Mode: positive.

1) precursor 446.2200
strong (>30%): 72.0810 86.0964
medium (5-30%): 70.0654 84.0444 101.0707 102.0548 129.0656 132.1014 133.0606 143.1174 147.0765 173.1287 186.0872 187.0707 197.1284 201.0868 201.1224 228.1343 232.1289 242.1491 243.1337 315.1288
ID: Fragments with one fitting formula: 129.0656 C5H9N2O2+, 102.0548 C4H8NO2+, 101.0707 C4H9N2O+, 86.0964 C5H12N+, 84.0444 C4H6NO+, 72.0810 C4H10N+, 70.0654 C4H8N+. Commonly read as 86.0964 (leucine or isoleucine immonium), 84.0444 (glutamate or glutamine fragment), though other structures fit. Formula: undetermined. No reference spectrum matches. It comes off at 1.1 min.

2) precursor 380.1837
strong (>30%): 72.0810 [C4H10N+] 86.0964 [C5H12N+] 120.0807 [C8H10N+] 219.1498 [C13H19N2O+]
medium (5-30%): 56.0499 [C3H6N+] 69.0337 [C4H5O+] 70.0653 [C4H8N+] 74.0602 [C3H8NO+] 84.0444 [C4H6NO+] 84.0807 [C5H10N+] 116.0705 [C5H10NO2+] 129.1021 [C6H13N2O+] 132.1018 [C6H14NO2+] 150.0551 [C8H8NO2+] 151.0627 [C8H9NO2+•] 157.0971 [C7H13N2O2+] 214.0528 215.1397 [C10H19N2O3+] 247.1441 [C14H19N2O2+] 249.0895 [C9H17N2O4S+] 362.1740 [C15H28N3O5S+ loss of H2O] 380.1800
ID: Best ion formula, uncertain: C15H30N3O6S+. It comes off at 1.1 min.
Structure candidates for C15H29N3O6S [M+H]+, most likely first: CC(C)CC(NC(=O)C(CCS(C)=O)NC(=O)C(N)C(C)O)C(=O)O (in silico), p=0.11; other, p=0.89

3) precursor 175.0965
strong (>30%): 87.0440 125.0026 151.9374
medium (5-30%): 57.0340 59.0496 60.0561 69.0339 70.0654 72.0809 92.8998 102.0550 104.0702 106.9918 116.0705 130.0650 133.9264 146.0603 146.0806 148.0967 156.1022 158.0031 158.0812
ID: Fragments with one fitting formula: 146.0806 C6H12NO3+, 130.0650 C9H8N+, 116.0705 C5H10NO2+, 104.0702 C4H10NO2+, 102.0550 C4H8NO2+, 87.0440 C4H7O2+, 72.0809 C4H10N+, 70.0654 C4H8N+, 69.0339 C4H5O+, 59.0496 C3H7O+, 57.0340 C3H5O+. Commonly read as 70.0654 (proline immonium), though other structures fit. Formula: undetermined. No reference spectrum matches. It comes off at 1.1 min.

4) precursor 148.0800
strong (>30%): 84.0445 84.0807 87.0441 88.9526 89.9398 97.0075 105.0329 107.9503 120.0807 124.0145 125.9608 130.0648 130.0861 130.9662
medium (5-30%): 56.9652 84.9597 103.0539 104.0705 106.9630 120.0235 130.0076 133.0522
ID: Fragments with one fitting formula: 84.0807 C5H10N+. Commonly read as 84.0807 (lysine or pipecolate immonium), though other structures fit. Formula: undetermined. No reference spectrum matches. It comes off at 1.1 min.

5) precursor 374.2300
strong (>30%): 86.0964 [C5H12N+] 199.1803 [C11H23N2O+]
medium (5-30%): 72.0810 [C4H10N+] 148.0603 [C5H10NO4+] 227.1755 [C12H23N2O2+] 261.1429 [C11H21N2O5+]
weak (<5%): 69.0704 70.0658 84.0449 84.0807 [C5H10N+] 87.1001 102.0555 129.1018 [C6H13N2O+] 130.0502 132.1016 [C6H14NO2+] 143.1187 147.0766 159.0770 187.0724 189.1242 200.1843
ID: [M+H]+ of C17H31N3O6; a weak lead is Ile-Ile-Glu, CCC(C)C(N)C(=O)NC(C(=O)NC(CCC(=O)O)C(=O)O)C(C)CC or something close to it. It comes off at 1.1 min.
Structure candidates for C17H31N3O6 [M+H]+, most likely first: Ile-Ile-Glu, CCC(C)C(N)C(=O)NC(C(=O)NC(CCC(=O)O)C(=O)O)C(C)CC, p=0.16; Leu-Leu-Glu, CC(C)CC(N)C(=O)NC(CC(C)C)C(=O)NC(CCC(=O)O)C(=O)O, p=0.10; Ile-Leu-Glu, CCC(C)C(N)C(=O)NC(CC(C)C)C(=O)NC(CCC(=O)O)C(=O)O, p=0.07; Leu-Ile-Glu, CCC(C)C(NC(=O)C(N)CC(C)C)C(=O)NC(CCC(=O)O)C(=O)O, p=0.05; other, p=0.62

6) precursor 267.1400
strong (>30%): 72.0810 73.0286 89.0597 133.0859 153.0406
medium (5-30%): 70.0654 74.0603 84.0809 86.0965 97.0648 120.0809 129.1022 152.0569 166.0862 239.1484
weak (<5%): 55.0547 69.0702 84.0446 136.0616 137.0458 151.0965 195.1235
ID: Fragments with one fitting formula: 89.0597 C4H9O2+, 73.0286 C3H5O2+. Commonly read as 89.0597 (polyethylene glycol unit), though other structures fit. Formula: undetermined. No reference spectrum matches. It comes off at 1.1 min.

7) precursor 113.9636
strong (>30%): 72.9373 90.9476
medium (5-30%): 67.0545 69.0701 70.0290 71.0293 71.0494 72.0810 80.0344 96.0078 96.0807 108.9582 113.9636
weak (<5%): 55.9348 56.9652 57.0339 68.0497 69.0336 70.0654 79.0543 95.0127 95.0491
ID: Probably not a sample metabolite as such: iron adduct ion, FeC2H4NO+. It comes off at 1.1 min.

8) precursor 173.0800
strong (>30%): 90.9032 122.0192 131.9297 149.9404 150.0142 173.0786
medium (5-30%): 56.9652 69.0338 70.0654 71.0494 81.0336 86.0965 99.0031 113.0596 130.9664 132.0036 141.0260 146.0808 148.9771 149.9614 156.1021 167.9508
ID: Fragments with one fitting formula: 71.0494 C4H7O+, 70.0654 C4H8N+, 69.0338 C4H5O+. Formula: undetermined. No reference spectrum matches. It comes off at 1.1 min.

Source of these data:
Source given for the study: environmental samples
Acquired on: Q Exactive
Preparation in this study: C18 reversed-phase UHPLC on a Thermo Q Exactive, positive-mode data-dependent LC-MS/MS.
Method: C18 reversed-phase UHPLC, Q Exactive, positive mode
Dataset: EMP 500 Metabolomics
